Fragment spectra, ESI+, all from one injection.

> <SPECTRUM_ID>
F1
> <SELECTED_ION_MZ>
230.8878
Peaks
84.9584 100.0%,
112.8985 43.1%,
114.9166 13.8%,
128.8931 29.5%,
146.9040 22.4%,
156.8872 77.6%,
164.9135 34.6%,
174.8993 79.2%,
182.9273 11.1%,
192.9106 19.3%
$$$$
Likely inorganic or metal-containing ion. RT = 12.3 min

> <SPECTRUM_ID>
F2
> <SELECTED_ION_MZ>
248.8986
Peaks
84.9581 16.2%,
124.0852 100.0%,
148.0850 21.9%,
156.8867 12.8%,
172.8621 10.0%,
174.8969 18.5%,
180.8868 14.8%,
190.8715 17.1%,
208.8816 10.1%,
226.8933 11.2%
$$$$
Likely inorganic or metal-containing ion. RT = 12.3 min

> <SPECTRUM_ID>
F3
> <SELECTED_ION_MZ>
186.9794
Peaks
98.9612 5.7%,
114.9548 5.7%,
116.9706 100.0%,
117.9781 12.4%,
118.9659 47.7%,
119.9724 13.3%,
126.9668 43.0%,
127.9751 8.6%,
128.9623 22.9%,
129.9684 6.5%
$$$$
Likely inorganic or metal-containing ion. RT = 11.3 min

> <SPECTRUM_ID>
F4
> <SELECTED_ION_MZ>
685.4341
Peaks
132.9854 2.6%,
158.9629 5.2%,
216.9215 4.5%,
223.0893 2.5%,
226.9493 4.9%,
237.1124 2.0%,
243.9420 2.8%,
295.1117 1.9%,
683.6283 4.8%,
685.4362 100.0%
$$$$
Likely siloxane background ion. This scan alone may not settle the call. RT = 11.8 min

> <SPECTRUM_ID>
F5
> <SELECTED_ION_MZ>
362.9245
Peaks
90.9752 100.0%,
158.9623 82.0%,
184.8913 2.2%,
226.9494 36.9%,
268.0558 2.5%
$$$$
Likely inorganic or metal-containing ion. RT = 12.1 min

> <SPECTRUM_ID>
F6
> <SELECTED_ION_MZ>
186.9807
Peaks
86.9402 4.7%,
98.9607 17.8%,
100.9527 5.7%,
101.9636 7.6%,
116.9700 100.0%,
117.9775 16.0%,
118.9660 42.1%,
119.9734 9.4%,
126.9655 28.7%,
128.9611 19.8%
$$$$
Likely inorganic or metal-containing ion. RT = 11.8 min

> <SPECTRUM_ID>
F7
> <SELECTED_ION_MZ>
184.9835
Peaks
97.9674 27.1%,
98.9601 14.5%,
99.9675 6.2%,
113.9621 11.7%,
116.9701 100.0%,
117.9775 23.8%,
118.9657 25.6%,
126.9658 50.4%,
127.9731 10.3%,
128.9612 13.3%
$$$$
Likely inorganic or metal-containing ion. RT = 12.2 min

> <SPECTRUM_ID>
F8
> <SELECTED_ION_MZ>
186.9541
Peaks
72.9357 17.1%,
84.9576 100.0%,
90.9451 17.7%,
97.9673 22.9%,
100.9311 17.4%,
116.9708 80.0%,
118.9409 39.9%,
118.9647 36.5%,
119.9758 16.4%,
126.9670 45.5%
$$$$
Likely inorganic or metal-containing ion. RT = 12.4 min

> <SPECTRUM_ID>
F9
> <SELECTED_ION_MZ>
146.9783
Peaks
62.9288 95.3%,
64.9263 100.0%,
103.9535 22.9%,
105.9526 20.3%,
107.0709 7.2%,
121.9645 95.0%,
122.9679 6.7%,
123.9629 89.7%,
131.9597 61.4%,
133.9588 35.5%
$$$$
Likely inorganic or metal-containing ion. RT = 12.1 min

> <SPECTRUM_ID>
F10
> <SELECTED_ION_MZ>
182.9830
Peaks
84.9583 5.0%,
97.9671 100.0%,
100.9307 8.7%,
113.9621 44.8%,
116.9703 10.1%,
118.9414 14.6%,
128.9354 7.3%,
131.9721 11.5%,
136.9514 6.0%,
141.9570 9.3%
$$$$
Likely inorganic or metal-containing ion. RT = 12.3 min

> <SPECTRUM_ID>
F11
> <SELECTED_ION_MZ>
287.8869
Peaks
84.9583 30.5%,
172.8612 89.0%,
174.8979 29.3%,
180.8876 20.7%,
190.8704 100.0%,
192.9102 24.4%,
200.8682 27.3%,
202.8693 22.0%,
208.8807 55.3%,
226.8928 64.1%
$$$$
Likely inorganic or metal-containing ion. RT = 12.3 min

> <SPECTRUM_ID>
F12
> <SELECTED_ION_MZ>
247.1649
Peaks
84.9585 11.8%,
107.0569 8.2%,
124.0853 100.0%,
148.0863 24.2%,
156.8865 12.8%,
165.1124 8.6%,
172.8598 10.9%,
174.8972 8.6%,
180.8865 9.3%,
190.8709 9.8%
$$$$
Best ion formula, uncertain: C11H23N2O4+. RT = 12.3 min

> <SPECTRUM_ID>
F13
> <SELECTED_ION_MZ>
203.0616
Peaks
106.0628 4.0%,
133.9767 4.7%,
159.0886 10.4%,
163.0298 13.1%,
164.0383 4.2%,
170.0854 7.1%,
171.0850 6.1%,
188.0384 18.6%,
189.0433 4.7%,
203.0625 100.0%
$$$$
Best ion formula, uncertain: C11H11N2S+. This scan alone may not settle the call. RT = 12.1 min.
Ranked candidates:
- 1,6-dimethyl-[1,3]thiazolo[3,2-a]benzimidazole, Cc1ccc2c(c1)nc1scc(C)n12 as [M+H]+ 0.15
- 1,4-dimethyl-[1,3]thiazolo[3,2-a]benzimidazol-4-ium, Cc1csc2n1c1ccccc1[n+]2C as [M]+ 0.08
- Cc1ccc2nc3scc(C)n3c2c1 as [M+H]+ (in silico) 0.05
- none of these 0.72
Peak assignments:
- 203.0625 precursor
- 163.0298 C8H7N2S+ (loss of C3H4)
- 106.0628 C7H8N+ (loss of C4H3NS)

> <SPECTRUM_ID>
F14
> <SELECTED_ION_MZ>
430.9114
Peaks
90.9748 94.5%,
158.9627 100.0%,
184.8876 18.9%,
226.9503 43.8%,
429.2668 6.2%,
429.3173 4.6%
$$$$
Likely salt cluster ion: C6H6O12Na7+. RT = 12.1 min

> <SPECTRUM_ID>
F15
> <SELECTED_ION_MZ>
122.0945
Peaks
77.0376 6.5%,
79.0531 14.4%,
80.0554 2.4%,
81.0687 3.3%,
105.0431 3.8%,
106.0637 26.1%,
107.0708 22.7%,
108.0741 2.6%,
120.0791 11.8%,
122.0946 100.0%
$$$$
C8H12N+; most likely C8H11N as [M+H]+. No structure assigned. RT = 12.2 min.
Ranked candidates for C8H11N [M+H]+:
- 2,4,6-Trimethylpyridine, Cc1cc(C)nc(C)c1 0.21
- 3,5-Xylidine, Cc1cc(C)cc(N)c1 0.04
- 2,3-Xylidine, Cc1cccc(N)c1C 0.03
- 2,4-Dimethylaniline, Cc1ccc(N)c(C)c1 0.03
- none of these 0.69
Peak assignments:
- 122.0946 precursor
- 106.0637 C7H8N+ (loss of CH4)
- 81.0687 C6H9+ (loss of C2H3N)
- 79.0531 C6H7+ (loss of C2H5N)
- 77.0376 C6H5+ (loss of C2H7N)

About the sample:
Mass spectrometer: maXis
Study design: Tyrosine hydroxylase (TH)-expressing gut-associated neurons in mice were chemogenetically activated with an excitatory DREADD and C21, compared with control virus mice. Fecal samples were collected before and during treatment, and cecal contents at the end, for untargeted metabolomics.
Run type: blank
